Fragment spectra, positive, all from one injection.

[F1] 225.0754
1. 91.0548; 75 (C7H7+)
2. 95.0496; 379 (C6H7O+)
3. 113.9640; 92
4. 123.0442; 403 (C7H7O2+)
5. 140.0469; 134 (C7H8O3+•)
6. 141.9588; 74
7. 149.0596; 75 (C9H9O2+ (loss of C2H4O3))
8. 155.0702; 358 (C8H11O3+ (loss of C3H2O2))
9. 159.9690; 140
10. 161.9697; 91
11. 183.0652; 999 (C9H11O4+ (loss of C2H2O))
12. 184.0694; 61
13. 200.9728; 60
14. 225.0751; 305 (C11H13O5+ (precursor))
-> Tentatively COc1cc(C=O)cc(OC)c1OC(C)=O or a related isomer (C11H12O5, [M+H]+). Confidence 0.50. tR 258 s.
Chance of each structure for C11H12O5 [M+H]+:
COc1cc(C=O)cc(OC)c1OC(C)=O, p=0.40
something else, p=0.60

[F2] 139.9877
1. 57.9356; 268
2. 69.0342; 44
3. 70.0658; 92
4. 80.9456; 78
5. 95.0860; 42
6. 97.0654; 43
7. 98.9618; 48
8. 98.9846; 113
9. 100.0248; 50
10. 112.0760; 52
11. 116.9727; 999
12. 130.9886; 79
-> Not annotated. tR 254 s.

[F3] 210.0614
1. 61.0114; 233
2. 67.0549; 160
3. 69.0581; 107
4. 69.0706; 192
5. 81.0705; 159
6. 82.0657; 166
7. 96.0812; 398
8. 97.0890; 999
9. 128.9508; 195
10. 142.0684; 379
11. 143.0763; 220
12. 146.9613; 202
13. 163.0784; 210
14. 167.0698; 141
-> Ranked ion formulas (unconfirmed): C7H16NO2S2+, score 0.49. tR 254 s.

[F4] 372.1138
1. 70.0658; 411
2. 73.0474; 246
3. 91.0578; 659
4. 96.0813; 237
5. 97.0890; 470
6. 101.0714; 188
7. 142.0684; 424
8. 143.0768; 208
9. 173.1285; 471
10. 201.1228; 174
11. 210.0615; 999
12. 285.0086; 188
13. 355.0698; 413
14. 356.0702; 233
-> Mass differences fit C6H10O5 to 210.0615. Fragments with one fitting formula: 101.0714 C4H9N2O+, 96.0813 C6H10N+, 70.0658 C4H8N+. tR 253 s.

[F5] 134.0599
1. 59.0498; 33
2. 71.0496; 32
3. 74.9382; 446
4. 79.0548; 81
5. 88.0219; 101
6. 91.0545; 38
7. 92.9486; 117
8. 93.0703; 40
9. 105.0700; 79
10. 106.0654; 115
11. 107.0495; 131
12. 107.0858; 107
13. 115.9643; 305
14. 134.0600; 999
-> C8H8NO+; most likely C8H7NO as [M+H]+. No structure assigned. tR 256 s.

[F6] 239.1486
1. 57.0706; 43 (C4H9+)
2. 81.0703; 85 (C6H9+)
3. 83.0859; 41 (C6H11+)
4. 89.0602; 999 (C4H9O2+)
5. 95.0859; 72 (C7H11+)
6. 111.0807; 105 (C7H11O+)
7. 117.9599; 177
8. 133.0860; 505 (C6H13O3+)
9. 135.9701; 71
10. 177.1126; 80 (C8H17O4+ (loss of C2H6O2))
11. 239.1473; 110 (C10H23O6+ (precursor))
-> Likely pentaethylene glycol, OCCOCCOCCOCCOCCO or a close isomer (C10H22O6, [M+H]+). Confidence 0.78. tR 246 s.
Chance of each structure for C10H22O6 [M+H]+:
pentaethylene glycol, OCCOCCOCCOCCOCCO, p=0.49
something else, p=0.51

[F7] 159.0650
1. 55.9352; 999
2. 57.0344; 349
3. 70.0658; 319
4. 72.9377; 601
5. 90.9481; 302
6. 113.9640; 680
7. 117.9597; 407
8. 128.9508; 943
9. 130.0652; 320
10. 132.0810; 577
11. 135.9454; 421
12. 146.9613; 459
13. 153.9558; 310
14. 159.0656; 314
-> Unknown. tR 256 s.

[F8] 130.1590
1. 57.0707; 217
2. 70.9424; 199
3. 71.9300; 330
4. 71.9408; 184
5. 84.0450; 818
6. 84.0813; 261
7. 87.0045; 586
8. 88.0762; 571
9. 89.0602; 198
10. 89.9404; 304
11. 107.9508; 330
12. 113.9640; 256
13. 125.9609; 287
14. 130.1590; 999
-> Ion formula probably C8H20N+. Some main peaks are unassigned, so the spectrum may be mixed. tR 256 s.

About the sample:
Run type: pooled QC
Dataset: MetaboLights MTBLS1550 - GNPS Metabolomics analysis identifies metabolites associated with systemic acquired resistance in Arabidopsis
